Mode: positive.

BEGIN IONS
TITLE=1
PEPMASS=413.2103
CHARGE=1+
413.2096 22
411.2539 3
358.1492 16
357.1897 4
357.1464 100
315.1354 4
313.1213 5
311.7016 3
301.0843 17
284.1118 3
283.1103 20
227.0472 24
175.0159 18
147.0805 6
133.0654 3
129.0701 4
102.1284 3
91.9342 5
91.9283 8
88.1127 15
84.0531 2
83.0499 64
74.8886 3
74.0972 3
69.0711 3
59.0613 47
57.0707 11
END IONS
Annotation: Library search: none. Tentative formulas, best first: C19H30N6NaOS+ 0.25. Fragments with one fitting formula: 88.1127 C5H14N+, 59.0613 C2H7N2+, 57.0707 C4H9+. Observed at 2.7 min.

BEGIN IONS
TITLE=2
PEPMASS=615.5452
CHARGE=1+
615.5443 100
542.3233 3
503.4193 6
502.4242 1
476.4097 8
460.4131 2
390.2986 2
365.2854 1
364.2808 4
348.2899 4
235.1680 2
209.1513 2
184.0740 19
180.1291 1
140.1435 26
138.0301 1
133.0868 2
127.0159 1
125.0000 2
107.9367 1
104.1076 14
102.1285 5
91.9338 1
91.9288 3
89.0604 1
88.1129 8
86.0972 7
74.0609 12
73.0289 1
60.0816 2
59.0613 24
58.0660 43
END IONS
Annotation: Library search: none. No confident formula. Fragments with one fitting formula: 140.1435 C9H18N+, 104.1076 C5H14NO+, 102.1285 C6H16N+, 88.1129 C5H14N+, 86.0972 C5H12N+, 74.0609 C3H8NO+, 59.0613 C2H7N2+, 58.0660 C3H8N+. Commonly read as 104.1076 (choline), though other structures fit. Observed at 2.7 min.

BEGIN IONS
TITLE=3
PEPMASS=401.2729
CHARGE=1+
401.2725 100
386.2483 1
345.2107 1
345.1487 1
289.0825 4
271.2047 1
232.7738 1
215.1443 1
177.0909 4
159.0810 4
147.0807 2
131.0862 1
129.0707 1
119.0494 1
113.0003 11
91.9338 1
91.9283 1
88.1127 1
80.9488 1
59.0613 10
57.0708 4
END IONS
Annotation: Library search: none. No confident formula. Fragments with one fitting formula: 131.0862 C10H11+, 129.0707 C10H9+, 88.1127 C5H14N+, 59.0613 C2H7N2+, 57.0708 C4H9+. Observed at 2.7 min.

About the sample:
Organism or sample type: Homo sapiens
Mass spectrometer: Q-Exactive
Preparation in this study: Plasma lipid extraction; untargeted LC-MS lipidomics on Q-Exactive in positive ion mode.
Method: positive mode LC-MS, Q-Exactive
Material: plasma
Clinical group: normal control
Title: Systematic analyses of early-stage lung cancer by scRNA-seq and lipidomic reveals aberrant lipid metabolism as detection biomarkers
